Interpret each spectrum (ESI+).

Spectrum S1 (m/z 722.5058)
133.086 100 C6H13O3+
291.232 58 C19H31O2+
247.206 33 C17H27O+
177.112 24 C8H17O4+
165.091 13 C10H13O2+
131.070 12 C6H11O3+
121.065 10 C8H9O+
581.511 10
147.081 9 C10H11O+
580.503 9
273.221 8 C19H29O+
123.080 6 C8H11O+
193.122 6 C12H17O2+
191.107 6 C12H15O2+
149.096 5 C10H13O+
175.097 5 C8H15O4+
209.118 5 C12H17O3+
292.236 5
130.086 5
211.133 5 C12H19O3+
289.253 4
335.258 4
Interpretation: Tentatively CCCCCCCCCc1ccc(OCCOCCOCCOCCOCCOCCOCCOCCOCCOCCOCCO)cc1 or a related isomer (C37H68O12, [M+NH4]+). Likely class: Phenol ethers. RT 457 s.
Ranked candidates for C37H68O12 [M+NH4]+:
CCCCCCCCCc1ccc(OCCOCCOCCOCCOCCOCCOCCOCCOCCOCCOCCO)cc1 0.39
CCCCCCC(C)(C)c1ccc(OCCOCCOCCOCCOCCOCCOCCOCCOCCOCCOCCO)cc1 0.05
CCC(C)CCC(CC)c1ccc(OCCOCCOCCOCCOCCOCCOCCOCCOCCOCCOCCO)cc1 0.05
CCCCCC(C)(CC)c1ccc(OCCOCCOCCOCCOCCOCCOCCOCCOCCOCCOCCO)cc1 0.04
none of these 0.47

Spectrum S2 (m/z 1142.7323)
1142.730 100 precursor
1098.741 94 C58H104N3O16+ (loss of CO2)
1124.720 41 C59H102N3O17+ (loss of H2O)
1080.730 40 C58H102N3O15+ (loss of CH2O3)
1106.711 21 C59H100N3O16+ (loss of 2 H2O)
1062.721 20 C58H100N3O14+ (loss of CH4O4)
1099.745 19
1038.721 12 C56H100N3O14+ (loss of C3H4O4)
1081.736 10
1125.724 7
1044.708 7 C58H98N3O13+ (loss of CH6O5)
1107.711 7
1020.710 6 C56H98N3O13+ (loss of C3H6O5)
1088.698 6 C59H98N3O15+ (loss of 3 H2O)
386.353 5 C25H44N3+
123.081 4 C8H11O+
1063.720 4
113.060 3
237.110 3
369.327 3
460.391 3
730.094 2
Interpretation: Tentatively Niphimycin, CNC(=N)NCCCC=CCCCC(C)CC(C)C1OC(=O)C(C)C(O)C=CC(C)C(O)CC(O)C(C)C(O)CCC(C)C(O)CC2(O)OC(CC(OC(=O)CC(=O)O)CC(O)CC(O)C(C)C(O)C=CC=CC1C)CC(O)C2O or a related isomer (C59H103N3O18, [M+H]+). Likely class: Macrolides and analogues. RT 457 s.
Ranked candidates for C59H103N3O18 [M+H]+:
Niphimycin, CNC(=N)NCCCC=CCCCC(C)CC(C)C1OC(=O)C(C)C(O)C=CC(C)C(O)CC(O)C(C)C(O)CCC(C)C(O)CC2(O)OC(CC(OC(=O)CC(=O)O)CC(O)CC(O)C(C)C(O)C=CC=CC1C)CC(O)C2O 0.25
Scopafungin, CC(CCCC=CCCCN(C)C(=N)N)CC(C)C1OC(=O)C(C)C(O)C=CC(C)C(O)C(C)C(O)C(C)C(O)CCCC(O)CC2(O)OC(CC(OC(=O)CC(=O)O)CC(O)CC(O)C(C)C(O)C=CC=CC1C)CC(O)C2O 0.21
niphimycin C, CN=C(N)NCCCC=CCCCC(C)CC(C)C1OC(=O)C(C)C(O)C=CC(C)C(O)CC(O)C(C)C(O)CCC(C)C(O)CC2(O)OC(CC(O)CC(OC(=O)CC(=O)O)CC(O)C(C)C(O)C=CC=CC1C)CC(O)C2O 0.11
none of these 0.43

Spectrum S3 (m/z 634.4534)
133.086 100 C6H13O3+
291.232 64 C19H31O2+
247.206 31 C17H27O+
177.112 26 C8H17O4+
165.091 19 C10H13O2+
121.065 18 C8H9O+
209.117 12 C12H17O3+
131.070 9 C6H11O3+
123.080 9 C8H11O+
147.080 7 C10H11O+
335.258 6 C21H35O3+
292.236 6
221.138 6 C10H21O5+
175.097 5 C8H15O4+
113.060 5 C6H9O2+
273.221 5 C19H29O+
163.112 5 C11H15O+
191.107 5 C12H15O2+
149.096 4 C10H13O+
211.133 4 C12H19O3+
193.122 4
130.086 3
Interpretation: Tentatively Nonoxynol-9, CCCCCCCCCc1ccc(OCCOCCOCCOCCOCCOCCOCCOCCOCCO)cc1 (C33H60O10, [M+NH4]+). Likely class: Phenol ethers. RT 458 s.
Ranked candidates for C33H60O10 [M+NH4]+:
Nonoxynol-9, CCCCCCCCCc1ccc(OCCOCCOCCOCCOCCOCCOCCOCCOCCO)cc1 0.64
CCC(C)CC(C)(CC)c1ccc(OCCOCCOCCOCCOCCOCCOCCOCCOCCO)cc1 0.06
CCC(C)CCC(CC)c1ccc(OCCOCCOCCOCCOCCOCCOCCOCCOCCO)cc1 0.05
CCCCCCC(C)(C)c1ccc(OCCOCCOCCOCCOCCOCCOCCOCCOCCO)cc1 0.04
none of these 0.21

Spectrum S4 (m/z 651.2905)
325.274 100 C20H37O3+
326.277 14
155.010 12 C3H8O5P+
291.003 4 C6H13O9P2+
509.456 4
173.021 4
510.460 3
229.047 3
247.058 3
211.036 2
461.267 2
Interpretation: Ion formula probably C26H53O14P2+. RT 458 s.
Ranked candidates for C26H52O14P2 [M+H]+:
CCCCCCCC=CCCCCCCCC(=O)OCC(O)COP(=O)(O)OCC(O)COP(=O)(O)OCC(O)CO (in silico) 0.15
none of these 0.85

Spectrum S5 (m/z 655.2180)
325.107 100 C19H17O5+
313.107 69 C18H17O5+
229.086 36 C14H13O3+
271.097 22 C16H15O4+
326.110 11
619.197 9 C37H31O9+ (loss of 2 H2O)
307.097 8 C19H15O4+
314.111 6
295.097 6 C18H15O4+
241.086 4
601.186 3
201.091 2
255.065 2
230.089 2
Interpretation: Ion C37H35O11+, likely [M+H]+ of C37H34O11; structure open. RT 459 s.

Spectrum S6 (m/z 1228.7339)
1184.741 100 C61H106N3O19+ (loss of CO2)
1228.732 91 precursor
1122.743 75 C60H104N3O16+ (loss of C2H2O5)
1166.730 73 C61H104N3O18+ (loss of CH2O3)
1140.752 53 C60H106N3O17+ (loss of C2O4)
1210.725 44 C62H104N3O20+ (loss of H2O)
1104.730 30 C60H102N3O15+ (loss of C2H4O6)
1185.735 21
1148.715 20 C58H104N2O20+•
1167.731 18
1062.720 17 C58H100N3O14+ (loss of C4H6O7)
1088.699 16 C59H98N3O15+ (loss of C3H8O6)
1080.725 16
386.353 14 C25H44N3+
1106.706 14 C56H102N2O19+•
1123.744 12
1044.707 12
1141.751 11
760.583 9 C44H78N3O7+
1192.709 7 C62H102N3O19+ (loss of 2 H2O)
123.080 7 C8H11O+
416.798 7
Interpretation: Tentatively Niphimycin E, CNC(=N)NCCCC=CCCCC(C)CC(C)C1OC(=O)C(C)C(O)C=CC(C)C(O)CC(O)C(C)C(O)CCC(C)C(OC(=O)CC(=O)O)CC2(O)OC(CC(OC(=O)CC(=O)O)CC(O)CC(O)C(C)C(O)C=CC=CC1C)CC(O)C2O or a related isomer (C62H105N3O21, [M+H]+). Likely class: Carboxylic acids and derivatives. RT 460 s.
Ranked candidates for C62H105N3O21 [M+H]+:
19-O-malonylniphimycin, CNC(=N)NCCCC=CCCCC(C)CC(C)C1OC(=O)C(C)C(O)C=CC(C)C(O)CC(O)C(C)C(O)CCC(C)C(O)CC2(O)OC(CC(OC(=O)CC(=O)O)CC(O)CC(O)C(C)C(O)C=CC=CC1C)CC(OC(=O)CC(=O)O)C2O 0.16
Niphimycin D, CN=C(N)NCCCC=CCCCC(C)CC(C)C1OC(=O)C(C)C(O)C=CC(C)C(O)CC(O)C(C)C(O)CCC(C)C(O)CC2(O)OC(CC(O)CC(OC(=O)CC(=O)O)CC(O)C(C)C(O)C=CC=CC1C)CC(OC(=O)CC(=O)O)C2O 0.09
Niphimycin E, CNC(=N)NCCCC=CCCCC(C)CC(C)C1OC(=O)C(C)C(O)C=CC(C)C(O)CC(O)C(C)C(O)CCC(C)C(OC(=O)CC(=O)O)CC2(O)OC(CC(OC(=O)CC(=O)O)CC(O)CC(O)C(C)C(O)C=CC=CC1C)CC(O)C2O 0.04
CNC(=N)NCCCC=CCCCC(C)CC(C)C1OC(=O)C(C)C(O)C=CC(C)C(O)CC(O)C(C)C(O)CCC(C)C(O)CC2(O)OC(CC(OC(=O)CC(=O)O)CC(O)CC(O)C(C)C(O)C=CC=CC1C)CC(O)C2OC(=O)CC(=O)O 0.03
none of these 0.68

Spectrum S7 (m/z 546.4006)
133.086 100
291.232 63 C19H31O2+
165.091 40 C10H13O2+
247.206 30 C17H27O+
177.112 27
121.065 24 C8H9O+
209.117 22 C12H17O3+
403.233 17 C20H35O8+ (loss of C9H21N)
335.258 9
147.080 8 C10H11O+
292.235 7
529.374 7 C29H53O8+ (loss of NH3)
315.180 6 C16H27O6+
273.221 6 C19H29O+
191.107 5 C12H15O2+
359.206 5 C18H31O7+ (loss of C11H25NO)
123.081 5 C8H11O+
221.138 4
149.096 4
163.112 4
211.133 3
130.086 3
Interpretation: Tentatively CCCCCCCCCc1ccc(OCCOCCOCCOCCOCCOCCOCCO)cc1 or a related isomer (C29H52O8, [M+NH4]+). RT 460 s.
Ranked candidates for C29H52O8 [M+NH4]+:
CCCCCCCCCc1ccc(OCCOCCOCCOCCOCCOCCOCCO)cc1 0.21
CCCCCCC(C)(C)c1ccc(OCCOCCOCCOCCOCCOCCOCCO)cc1 0.17
none of these 0.62

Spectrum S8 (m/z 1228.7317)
1228.733 100 precursor
1184.739 94 C61H106N3O19+ (loss of CO2)
1122.740 71 C60H104N3O16+ (loss of C2H2O5)
1140.751 58 C60H106N3O17+ (loss of C2O4)
1166.731 51 C61H104N3O18+ (loss of CH2O3)
1104.730 30 C60H102N3O15+ (loss of C2H4O6)
1210.729 29
1185.744 26
1148.718 19
1062.714 17
1044.706 14
386.354 13 C25H44N3+
1080.730 13 C58H102N3O15+ (loss of C4H4O6)
1123.739 12 C61H105NO17+•
760.586 12
1167.730 11
1211.721 11
1124.711 10 C60H102NO18+ (loss of C2H4N2O3)
1088.694 10
1141.755 9
1184.614 8
1106.703 8
Interpretation: Tentatively Niphimycin E, CNC(=N)NCCCC=CCCCC(C)CC(C)C1OC(=O)C(C)C(O)C=CC(C)C(O)CC(O)C(C)C(O)CCC(C)C(OC(=O)CC(=O)O)CC2(O)OC(CC(OC(=O)CC(=O)O)CC(O)CC(O)C(C)C(O)C=CC=CC1C)CC(O)C2O or a related isomer (C62H105N3O21, [M+H]+). Likely class: Carboxylic acids and derivatives. RT 461 s.
Ranked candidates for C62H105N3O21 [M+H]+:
19-O-malonylniphimycin, CNC(=N)NCCCC=CCCCC(C)CC(C)C1OC(=O)C(C)C(O)C=CC(C)C(O)CC(O)C(C)C(O)CCC(C)C(O)CC2(O)OC(CC(OC(=O)CC(=O)O)CC(O)CC(O)C(C)C(O)C=CC=CC1C)CC(OC(=O)CC(=O)O)C2O 0.16
Niphimycin D, CN=C(N)NCCCC=CCCCC(C)CC(C)C1OC(=O)C(C)C(O)C=CC(C)C(O)CC(O)C(C)C(O)CCC(C)C(O)CC2(O)OC(CC(O)CC(OC(=O)CC(=O)O)CC(O)C(C)C(O)C=CC=CC1C)CC(OC(=O)CC(=O)O)C2O 0.09
Niphimycin E, CNC(=N)NCCCC=CCCCC(C)CC(C)C1OC(=O)C(C)C(O)C=CC(C)C(O)CC(O)C(C)C(O)CCC(C)C(OC(=O)CC(=O)O)CC2(O)OC(CC(OC(=O)CC(=O)O)CC(O)CC(O)C(C)C(O)C=CC=CC1C)CC(O)C2O 0.04
CNC(=N)NCCCC=CCCCC(C)CC(C)C1OC(=O)C(C)C(O)C=CC(C)C(O)CC(O)C(C)C(O)CCC(C)C(O)CC2(O)OC(CC(OC(=O)CC(=O)O)CC(O)CC(O)C(C)C(O)C=CC=CC1C)CC(O)C2OC(=O)CC(=O)O 0.03
none of these 0.68

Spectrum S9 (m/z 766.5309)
133.086 100 C6H13O3+
291.232 57 C19H31O2+
247.206 27 C17H27O+
131.070 21 C6H11O3+
121.065 20 C8H9O+
177.112 19 C8H17O4+
165.091 18 C10H13O2+
147.081 14 C10H11O+
123.080 11 C8H11O+
149.096 9 C10H13O+
175.096 8 C8H15O4+
113.060 7 C6H9O2+
766.522 7
211.133 7 C12H19O3+
193.122 6 C12H17O2+
209.118 6 C12H17O3+
163.112 6 C11H15O+
292.235 6
109.101 6 C8H13+
117.091 6 C6H13O2+
130.086 5
235.133 5 C14H19O3+
Interpretation: Tentatively CCCCCCCCCc1ccc(OCCOCCOCCOCCOCCOCCOCCOCCOCCOCCOCCOCCO)cc1 or a related isomer (C39H72O13, [M+NH4]+). Likely class: Phenol ethers. RT 461 s.
Ranked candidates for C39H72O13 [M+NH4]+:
CCCCCCCCCc1ccc(OCCOCCOCCOCCOCCOCCOCCOCCOCCOCCOCCOCCO)cc1 0.36
CCC(C)CCC(CC)c1ccc(OCCOCCOCCOCCOCCOCCOCCOCCOCCOCCOCCOCCO)cc1 0.04
CCCCCCC(C)(C)c1ccc(OCCOCCOCCOCCOCCOCCOCCOCCOCCOCCOCCOCCO)cc1 0.03
none of these 0.57

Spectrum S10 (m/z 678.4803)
537.488 100 C34H65O4+ (loss of CH3NO7)
133.086 22 C6H13O3+
538.491 16
291.232 14 C19H31O2+
247.206 6 C17H27O+
177.112 5 C8H17O4+
109.101 5 C8H13+
165.091 4
123.117 4
121.065 3
137.133 3
111.117 3
131.070 3
239.237 3
147.081 3
580.382 2
Interpretation: Tentatively CCCCCCCCCc1ccc(OCCOCCOCCOCCOCCOCCOCCOCCOCCOCCO)cc1 or a related isomer (C35H64O11, [M+NH4]+). RT 463 s.
Ranked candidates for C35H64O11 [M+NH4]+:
CCCCCCCCCc1ccc(OCCOCCOCCOCCOCCOCCOCCOCCOCCOCCO)cc1 0.20
CCCCCC(C)(CC)c1ccc(OCCOCCOCCOCCOCCOCCOCCOCCOCCOCCO)cc1 0.03
none of these 0.77

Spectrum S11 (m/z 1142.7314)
1142.730 100 precursor
1098.740 82 C58H104N3O16+ (loss of CO2)
1080.728 51
1124.719 41 C59H102N3O17+ (loss of H2O)
1062.718 25 C58H100N3O14+ (loss of CH4O4)
1106.708 21 C59H100N3O16+ (loss of 2 H2O)
1099.746 16
1125.727 10 C59H103N3O17+•
1081.732 10
1038.723 7 C56H100N3O14+ (loss of C3H4O4)
123.080 5 C8H11O+
537.487 5
1044.709 4 C58H98N3O13+ (loss of CH6O5)
386.354 4 C25H44N3+
1080.841 3
760.586 3 C44H78N3O7+
115.075 3
123.042 3
1107.715 3
1088.697 3
767.408 3
1063.728 3
Interpretation: Tentatively Niphimycin, CNC(=N)NCCCC=CCCCC(C)CC(C)C1OC(=O)C(C)C(O)C=CC(C)C(O)CC(O)C(C)C(O)CCC(C)C(O)CC2(O)OC(CC(OC(=O)CC(=O)O)CC(O)CC(O)C(C)C(O)C=CC=CC1C)CC(O)C2O or a related isomer (C59H103N3O18, [M+H]+). Likely class: Macrolides and analogues. RT 463 s.
Ranked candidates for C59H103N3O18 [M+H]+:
Niphimycin, CNC(=N)NCCCC=CCCCC(C)CC(C)C1OC(=O)C(C)C(O)C=CC(C)C(O)CC(O)C(C)C(O)CCC(C)C(O)CC2(O)OC(CC(OC(=O)CC(=O)O)CC(O)CC(O)C(C)C(O)C=CC=CC1C)CC(O)C2O 0.25
Scopafungin, CC(CCCC=CCCCN(C)C(=N)N)CC(C)C1OC(=O)C(C)C(O)C=CC(C)C(O)C(C)C(O)C(C)C(O)CCCC(O)CC2(O)OC(CC(OC(=O)CC(=O)O)CC(O)CC(O)C(C)C(O)C=CC=CC1C)CC(O)C2O 0.21
niphimycin C, CN=C(N)NCCCC=CCCCC(C)CC(C)C1OC(=O)C(C)C(O)C=CC(C)C(O)CC(O)C(C)C(O)CCC(C)C(O)CC2(O)OC(CC(O)CC(OC(=O)CC(=O)O)CC(O)C(C)C(O)C=CC=CC1C)CC(O)C2O 0.11
none of these 0.43

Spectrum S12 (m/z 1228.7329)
1184.740 100 C61H106N3O19+ (loss of CO2)
1228.734 92 precursor
1166.730 64 C61H104N3O18+ (loss of CH2O3)
1140.753 61 C60H106N3O17+ (loss of C2O4)
1122.744 56 C60H104N3O16+ (loss of C2H2O5)
1062.721 29 C58H100N3O14+ (loss of C4H6O7)
1210.714 28
1104.735 28 C60H102N3O15+ (loss of C2H4O6)
567.497 26
1185.737 25
1044.709 19 C58H98N3O13+ (loss of C4H8O8)
1080.724 17
1148.712 15
1106.704 14 C56H102N2O19+•
1211.720 14
1123.734 13
1141.752 11
1192.701 10
1167.734 10
386.353 10 C25H44N3+
1124.706 8
760.576 8
Interpretation: Tentatively Niphimycin E, CNC(=N)NCCCC=CCCCC(C)CC(C)C1OC(=O)C(C)C(O)C=CC(C)C(O)CC(O)C(C)C(O)CCC(C)C(OC(=O)CC(=O)O)CC2(O)OC(CC(OC(=O)CC(=O)O)CC(O)CC(O)C(C)C(O)C=CC=CC1C)CC(O)C2O or a related isomer (C62H105N3O21, [M+H]+). Likely class: Carboxylic acids and derivatives. RT 467 s.
Ranked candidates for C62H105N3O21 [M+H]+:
19-O-malonylniphimycin, CNC(=N)NCCCC=CCCCC(C)CC(C)C1OC(=O)C(C)C(O)C=CC(C)C(O)CC(O)C(C)C(O)CCC(C)C(O)CC2(O)OC(CC(OC(=O)CC(=O)O)CC(O)CC(O)C(C)C(O)C=CC=CC1C)CC(OC(=O)CC(=O)O)C2O 0.16
Niphimycin D, CN=C(N)NCCCC=CCCCC(C)CC(C)C1OC(=O)C(C)C(O)C=CC(C)C(O)CC(O)C(C)C(O)CCC(C)C(O)CC2(O)OC(CC(O)CC(OC(=O)CC(=O)O)CC(O)C(C)C(O)C=CC=CC1C)CC(OC(=O)CC(=O)O)C2O 0.09
Niphimycin E, CNC(=N)NCCCC=CCCCC(C)CC(C)C1OC(=O)C(C)C(O)C=CC(C)C(O)CC(O)C(C)C(O)CCC(C)C(OC(=O)CC(=O)O)CC2(O)OC(CC(OC(=O)CC(=O)O)CC(O)CC(O)C(C)C(O)C=CC=CC1C)CC(O)C2O 0.04
CNC(=N)NCCCC=CCCCC(C)CC(C)C1OC(=O)C(C)C(O)C=CC(C)C(O)CC(O)C(C)C(O)CCC(C)C(O)CC2(O)OC(CC(OC(=O)CC(=O)O)CC(O)CC(O)C(C)C(O)C=CC=CC1C)CC(O)C2OC(=O)CC(=O)O 0.03
none of these 0.68

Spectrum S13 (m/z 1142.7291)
1142.731 100 precursor
1098.741 84 C58H104N3O16+ (loss of CO2)
1124.720 41 C59H102N3O17+ (loss of H2O)
1080.731 40 C58H102N3O15+ (loss of CH2O3)
1062.719 28 C58H100N3O14+ (loss of CH4O4)
1106.708 23 C59H100N3O16+ (loss of 2 H2O)
1099.746 22
1081.734 9
1038.722 8 C56H100N3O14+ (loss of C3H4O4)
1125.727 8
760.588 6
1044.711 5 C58H98N3O13+ (loss of CH6O5)
1020.709 4 C56H98N3O13+ (loss of C3H6O5)
891.290 4
933.774 4
1063.722 4
386.354 3
611.206 3
1075.475 3
1088.708 3
724.824 3
123.081 3
Interpretation: Tentatively Niphimycin, CNC(=N)NCCCC=CCCCC(C)CC(C)C1OC(=O)C(C)C(O)C=CC(C)C(O)CC(O)C(C)C(O)CCC(C)C(O)CC2(O)OC(CC(OC(=O)CC(=O)O)CC(O)CC(O)C(C)C(O)C=CC=CC1C)CC(O)C2O or a related isomer (C59H103N3O18, [M+H]+). Likely class: Macrolides and analogues. RT 467 s.
Ranked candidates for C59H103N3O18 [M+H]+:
Niphimycin, CNC(=N)NCCCC=CCCCC(C)CC(C)C1OC(=O)C(C)C(O)C=CC(C)C(O)CC(O)C(C)C(O)CCC(C)C(O)CC2(O)OC(CC(OC(=O)CC(=O)O)CC(O)CC(O)C(C)C(O)C=CC=CC1C)CC(O)C2O 0.25
Scopafungin, CC(CCCC=CCCCN(C)C(=N)N)CC(C)C1OC(=O)C(C)C(O)C=CC(C)C(O)C(C)C(O)C(C)C(O)CCCC(O)CC2(O)OC(CC(OC(=O)CC(=O)O)CC(O)CC(O)C(C)C(O)C=CC=CC1C)CC(O)C2O 0.21
niphimycin C, CN=C(N)NCCCC=CCCCC(C)CC(C)C1OC(=O)C(C)C(O)C=CC(C)C(O)CC(O)C(C)C(O)CCC(C)C(O)CC2(O)OC(CC(O)CC(OC(=O)CC(=O)O)CC(O)C(C)C(O)C=CC=CC1C)CC(O)C2O 0.11
none of these 0.43

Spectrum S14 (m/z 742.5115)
265.180 100 C16H25O3+
125.096 91 C8H13O+
327.290 84 C20H39O3+
657.438 83 C39H61O8+ (loss of CH11NO3)
656.453 62 C39H62NO7+ (loss of CH10O4)
328.293 61
149.096 44 C10H13O+
639.431 39
331.228 39 C21H31O3+
461.328 36
247.169 33 C16H23O2+
263.164 32 C16H23O3+
167.107 31 C10H15O2+
107.086 30 C8H11+
207.138 29 C13H19O2+
479.315 27
123.080 26 C8H11O+
349.238 25 C21H33O4+
621.414 25
638.443 23 C39H60NO6+ (loss of CH12O5)
137.096 22 C9H13O+
321.206 22 C19H29O4+
Interpretation: Ion formula probably C40H72NO11+. This scan alone may not settle the call. RT 468 s.

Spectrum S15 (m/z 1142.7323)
1142.731 100 precursor
1098.741 90 C58H104N3O16+ (loss of CO2)
1080.732 54 C58H102N3O15+ (loss of CH2O3)
1124.721 43 C59H102N3O17+ (loss of H2O)
1062.719 28 C58H100N3O14+ (loss of CH4O4)
1099.745 18
1106.711 16 C59H100N3O16+ (loss of 2 H2O)
1125.725 9
1038.725 8
1081.734 8
1044.714 7
123.081 7 C8H11O+
386.354 5
1063.719 4
649.848 4
1097.726 4
276.753 3
726.575 3
745.103 3
1073.400 3
1088.708 3
727.976 3
Interpretation: Tentatively Niphimycin, CNC(=N)NCCCC=CCCCC(C)CC(C)C1OC(=O)C(C)C(O)C=CC(C)C(O)CC(O)C(C)C(O)CCC(C)C(O)CC2(O)OC(CC(OC(=O)CC(=O)O)CC(O)CC(O)C(C)C(O)C=CC=CC1C)CC(O)C2O or a related isomer (C59H103N3O18, [M+H]+). Likely class: Macrolides and analogues. RT 469 s.
Ranked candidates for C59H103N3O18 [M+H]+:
Niphimycin, CNC(=N)NCCCC=CCCCC(C)CC(C)C1OC(=O)C(C)C(O)C=CC(C)C(O)CC(O)C(C)C(O)CCC(C)C(O)CC2(O)OC(CC(OC(=O)CC(=O)O)CC(O)CC(O)C(C)C(O)C=CC=CC1C)CC(O)C2O 0.25
Scopafungin, CC(CCCC=CCCCN(C)C(=N)N)CC(C)C1OC(=O)C(C)C(O)C=CC(C)C(O)C(C)C(O)C(C)C(O)CCCC(O)CC2(O)OC(CC(OC(=O)CC(=O)O)CC(O)CC(O)C(C)C(O)C=CC=CC1C)CC(O)C2O 0.21
niphimycin C, CN=C(N)NCCCC=CCCCC(C)CC(C)C1OC(=O)C(C)C(O)C=CC(C)C(O)CC(O)C(C)C(O)CCC(C)C(O)CC2(O)OC(CC(O)CC(OC(=O)CC(=O)O)CC(O)C(C)C(O)C=CC=CC1C)CC(O)C2O 0.11
none of these 0.43

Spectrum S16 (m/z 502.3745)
133.086 100
165.091 62 C10H13O2+
291.232 53
359.207 51 C18H31O7+ (loss of C9H21N)
121.065 47 C8H9O+
177.112 25
123.080 24 C8H11O+
209.117 20 C12H17O3+
247.206 20 C17H27O+
113.060 13 C6H9O2+
123.042 11
137.096 11 C9H13O+
147.080 10 C10H11O+
167.106 10 C10H15O2+
121.101 9 C9H13+
149.096 8 C10H13O+
109.101 8 C8H13+
135.081 8 C9H11O+
485.349 7 C27H49O7+ (loss of NH3)
459.306 7
360.211 7
271.154 6 C14H23O5+
Interpretation: Tentatively CCCCCCCCCc1ccc(OCCOCCOCCOCCOCCOCCO)cc1 or a related isomer (C27H48O7, [M+NH4]+). Likely class: Benzene and substituted derivatives. RT 469 s.
Ranked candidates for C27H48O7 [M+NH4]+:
CCCCCCCCCc1ccc(OCCOCCOCCOCCOCCOCCO)cc1 0.37
CCCCCCC(C)(C)c1ccc(OCCOCCOCCOCCOCCOCCO)cc1 0.29
CCC(C)CCC(CC)c1ccc(OCCOCCOCCOCCOCCOCCO)cc1 0.04
none of these 0.30

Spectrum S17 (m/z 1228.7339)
553.483 100
1228.730 94 precursor
1184.743 63 C61H106N3O19+ (loss of CO2)
1166.733 53 C61H104N3O18+ (loss of CH2O3)
1140.749 44 C60H106N3O17+ (loss of C2O4)
1122.740 41 C60H104N3O16+ (loss of C2H2O5)
1210.716 29
1062.714 21
1167.731 17
1104.729 17 C60H102N3O15+ (loss of C2H4O6)
386.355 15 C27H46O+•
1141.742 13
1185.738 12
554.486 11
1088.699 11 C59H98N3O15+ (loss of C3H8O6)
1044.710 10 C58H98N3O13+ (loss of C4H8O8)
1106.707 9
1124.715 8
1148.717 8
1142.722 8 C60H104NO19+ (loss of C2H2N2O2)
1130.704 7
688.057 7
Interpretation: Ion formula probably C62H106N3O21+. Likely class: Carboxylic acids and derivatives. RT 473 s.

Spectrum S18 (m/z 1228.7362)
553.483 100
1228.731 69 precursor
1184.741 65 C61H106N3O19+ (loss of CO2)
1122.739 43
1166.730 40 C61H104N3O18+ (loss of CH2O3)
1140.751 34 C60H106N3O17+ (loss of C2O4)
1210.718 24 C62H104N3O20+ (loss of H2O)
1185.739 20
1104.722 14 C61H102NO16+ (loss of CH4N2O5)
1148.718 12
1062.713 11
1141.745 9
554.485 8
1123.740 7
386.354 6 C25H44N3+
430.706 6
1167.726 6
511.733 6
567.500 6
109.101 5 C8H13+
137.821 5
365.285 5 C26H37O+
Interpretation: Ion C62H106N3O21+, likely [M+H]+ of C62H105N3O21; structure open. RT 474 s.
Ranked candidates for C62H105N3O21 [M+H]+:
19-O-malonylniphimycin, CNC(=N)NCCCC=CCCCC(C)CC(C)C1OC(=O)C(C)C(O)C=CC(C)C(O)CC(O)C(C)C(O)CCC(C)C(O)CC2(O)OC(CC(OC(=O)CC(=O)O)CC(O)CC(O)C(C)C(O)C=CC=CC1C)CC(OC(=O)CC(=O)O)C2O 0.16
Niphimycin D, CN=C(N)NCCCC=CCCCC(C)CC(C)C1OC(=O)C(C)C(O)C=CC(C)C(O)CC(O)C(C)C(O)CCC(C)C(O)CC2(O)OC(CC(O)CC(OC(=O)CC(=O)O)CC(O)C(C)C(O)C=CC=CC1C)CC(OC(=O)CC(=O)O)C2O 0.09
Niphimycin E, CNC(=N)NCCCC=CCCCC(C)CC(C)C1OC(=O)C(C)C(O)C=CC(C)C(O)CC(O)C(C)C(O)CCC(C)C(OC(=O)CC(=O)O)CC2(O)OC(CC(OC(=O)CC(=O)O)CC(O)CC(O)C(C)C(O)C=CC=CC1C)CC(O)C2O 0.04
CNC(=N)NCCCC=CCCCC(C)CC(C)C1OC(=O)C(C)C(O)C=CC(C)C(O)CC(O)C(C)C(O)CCC(C)C(O)CC2(O)OC(CC(OC(=O)CC(=O)O)CC(O)CC(O)C(C)C(O)C=CC=CC1C)CC(O)C2OC(=O)CC(=O)O 0.03
none of these 0.68

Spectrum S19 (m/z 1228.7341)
553.483 100
1228.733 75 precursor
1140.753 59 C60H106N3O17+ (loss of C2O4)
1184.742 54 C61H106N3O19+ (loss of CO2)
1122.744 50 C60H104N3O16+ (loss of C2H2O5)
1166.735 47 C61H104N3O18+ (loss of CH2O3)
1210.719 30 C62H104N3O20+ (loss of H2O)
1185.741 23
1148.718 19
1104.726 18
1106.702 15 C60H100NO17+ (loss of C2H6N2O4)
1062.718 11
537.485 11
538.492 10
523.471 9
123.080 9 C8H11O+
1086.731 8 C58H104NO17+ (loss of C4H2N2O4)
1124.729 8
772.454 8
386.353 8 C25H44N3+
1167.731 8
1211.720 8
Interpretation: Ion C62H106N3O21+, likely [M+H]+ of C62H105N3O21; structure open. RT 475 s.
Ranked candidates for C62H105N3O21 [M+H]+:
19-O-malonylniphimycin, CNC(=N)NCCCC=CCCCC(C)CC(C)C1OC(=O)C(C)C(O)C=CC(C)C(O)CC(O)C(C)C(O)CCC(C)C(O)CC2(O)OC(CC(OC(=O)CC(=O)O)CC(O)CC(O)C(C)C(O)C=CC=CC1C)CC(OC(=O)CC(=O)O)C2O 0.16
Niphimycin D, CN=C(N)NCCCC=CCCCC(C)CC(C)C1OC(=O)C(C)C(O)C=CC(C)C(O)CC(O)C(C)C(O)CCC(C)C(O)CC2(O)OC(CC(O)CC(OC(=O)CC(=O)O)CC(O)C(C)C(O)C=CC=CC1C)CC(OC(=O)CC(=O)O)C2O 0.09
Niphimycin E, CNC(=N)NCCCC=CCCCC(C)CC(C)C1OC(=O)C(C)C(O)C=CC(C)C(O)CC(O)C(C)C(O)CCC(C)C(OC(=O)CC(=O)O)CC2(O)OC(CC(OC(=O)CC(=O)O)CC(O)CC(O)C(C)C(O)C=CC=CC1C)CC(O)C2O 0.04
CNC(=N)NCCCC=CCCCC(C)CC(C)C1OC(=O)C(C)C(O)C=CC(C)C(O)CC(O)C(C)C(O)CCC(C)C(O)CC2(O)OC(CC(OC(=O)CC(=O)O)CC(O)CC(O)C(C)C(O)C=CC=CC1C)CC(O)C2OC(=O)CC(=O)O 0.03
none of these 0.68

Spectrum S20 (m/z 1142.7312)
1142.732 100 precursor
1098.742 86 C58H104N3O16+ (loss of CO2)
1080.733 47 C58H102N3O15+ (loss of CH2O3)
1124.721 42 C59H102N3O17+ (loss of H2O)
1062.716 20 C55H102N2O17+•
1106.709 19 C59H100N3O16+ (loss of 2 H2O)
1099.748 16
1081.739 11
1038.721 9 C56H100N3O14+ (loss of C3H4O4)
1125.723 8
1063.727 6
567.499 6
1044.710 5 C58H98N3O13+ (loss of CH6O5)
1020.711 5 C56H98N3O13+ (loss of C3H6O5)
123.042 4
123.080 4 C8H11O+
386.354 4
537.489 4
113.060 4 C6H9O2+
1088.693 4
760.582 4 C44H78N3O7+
581.264 4
Interpretation: Tentatively Niphimycin, CNC(=N)NCCCC=CCCCC(C)CC(C)C1OC(=O)C(C)C(O)C=CC(C)C(O)CC(O)C(C)C(O)CCC(C)C(O)CC2(O)OC(CC(OC(=O)CC(=O)O)CC(O)CC(O)C(C)C(O)C=CC=CC1C)CC(O)C2O or a related isomer (C59H103N3O18, [M+H]+). Likely class: Macrolides and analogues. RT 475 s.
Ranked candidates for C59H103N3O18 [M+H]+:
Niphimycin, CNC(=N)NCCCC=CCCCC(C)CC(C)C1OC(=O)C(C)C(O)C=CC(C)C(O)CC(O)C(C)C(O)CCC(C)C(O)CC2(O)OC(CC(OC(=O)CC(=O)O)CC(O)CC(O)C(C)C(O)C=CC=CC1C)CC(O)C2O 0.25
Scopafungin, CC(CCCC=CCCCN(C)C(=N)N)CC(C)C1OC(=O)C(C)C(O)C=CC(C)C(O)C(C)C(O)C(C)C(O)CCCC(O)CC2(O)OC(CC(OC(=O)CC(=O)O)CC(O)CC(O)C(C)C(O)C=CC=CC1C)CC(O)C2O 0.21
niphimycin C, CN=C(N)NCCCC=CCCCC(C)CC(C)C1OC(=O)C(C)C(O)C=CC(C)C(O)CC(O)C(C)C(O)CCC(C)C(O)CC2(O)OC(CC(O)CC(OC(=O)CC(=O)O)CC(O)C(C)C(O)C=CC=CC1C)CC(O)C2O 0.11
none of these 0.43

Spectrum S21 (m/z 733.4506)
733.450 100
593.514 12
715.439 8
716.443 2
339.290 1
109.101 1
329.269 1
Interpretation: Ion formula C39H66NaO11+; adduct and structure open. Another ion of the same compound would help confirm this. RT 476 s.

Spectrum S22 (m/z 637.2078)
325.107 100 C19H17O5+
313.107 65 C18H17O5+
229.086 35 C14H13O3+
271.097 20 C16H15O4+
326.110 10
307.097 8 C19H15O4+
619.196 8 C37H31O9+ (loss of H2O)
295.096 6 C18H15O4+
314.110 6
601.186 4
241.085 3
123.080 2
620.202 2
Interpretation: Ion C37H33O10+, likely [M+H]+ of C37H32O10; structure open. RT 478 s.
Ranked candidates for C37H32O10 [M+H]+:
CCCc1cc(=O)c2c(Cc3cc(O)c(Cc4c(O)cc(Cc5cccc6oc(CCC)cc(=O)c56)oc4=O)c(=O)o3)cccc2o1 (in silico) 0.22
none of these 0.78

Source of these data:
Instrument: Q Exactive
Preparation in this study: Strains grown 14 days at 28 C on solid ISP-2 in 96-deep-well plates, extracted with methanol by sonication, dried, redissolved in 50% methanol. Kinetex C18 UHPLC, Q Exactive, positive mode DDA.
This injection: run type: pooled QC; method: C18 reversed phase, positive mode DDA, Q Exactive
Data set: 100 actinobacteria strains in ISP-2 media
